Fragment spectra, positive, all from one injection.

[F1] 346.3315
strong (>30%): 284.2948 [C18H38NO+] 346.3315 [C20H44NO3+ (precursor)]
medium (5-30%): 57.0708 [C4H9+] 70.0659 [C4H8N+] 88.0763 [C4H10NO+] 102.0918 [C5H12NO+]
weak (<5%): 58.0661 [C3H8N+] 71.0864 [C5H11+] 85.1017 132.1019 146.1182 240.2691 285.2980 328.3211 [C20H42NO2+]
ID: Tentatively 2-[2-(2-hydroxyethoxy)ethyl-tetradecylamino]ethanol, CCCCCCCCCCCCCCN(CCO)CCOCCO or a related isomer (C20H43NO3, [M+H]+). Collision energy 27.5.
Possible structures for C20H43NO3 [M+H]+ (probability): 2-[2-(2-hydroxyethoxy)ethyl-tetradecylamino]ethanol, CCCCCCCCCCCCCCN(CCO)CCOCCO 54% | none of these 46%

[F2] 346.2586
strong (>30%): 67.0550 [C5H7+] 81.0709 [C6H9+] 93.0704 [C7H9+] 102.9343 149.1333 [C11H17+] 237.2279 275.2022 [C18H27O2+]
ID: Best ion formula, uncertain: C18H36NO5+. Collision energy 27.5.

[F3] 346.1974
strong (>30%): 72.0816 [C4H10N+] 86.0971 [C5H12N+] 185.1650 [C10H21N2O+]
medium (5-30%): 55.0553 [C4H7+] 213.1598 [C11H21N2O2+] 247.1293 [C10H19N2O5+]
weak (<5%): 70.0659 73.0848 74.0609 84.0450 84.0813 [C5H10N+] 87.1003 118.0867 129.1023 186.1680
ID: Tentatively Val-Val-Glu, CC(C)C(N)C(=O)NC(C(=O)NC(CCC(=O)O)C(=O)O)C(C)C or a related isomer (C15H27N3O6, [M+H]+). Collision energy 27.5.
Possible structures for C15H27N3O6 [M+H]+ (probability): Val-Val-Glu, CC(C)C(N)C(=O)NC(C(=O)NC(CCC(=O)O)C(=O)O)C(C)C 42% | Val-Glu-Val, CC(C)C(N)C(=O)NC(CCC(=O)O)C(=O)NC(C(=O)O)C(C)C 3% | none of these 55%

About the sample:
Organism listed for the study: Platycodon grandiflorus
Instrument: Q Exactive
Project: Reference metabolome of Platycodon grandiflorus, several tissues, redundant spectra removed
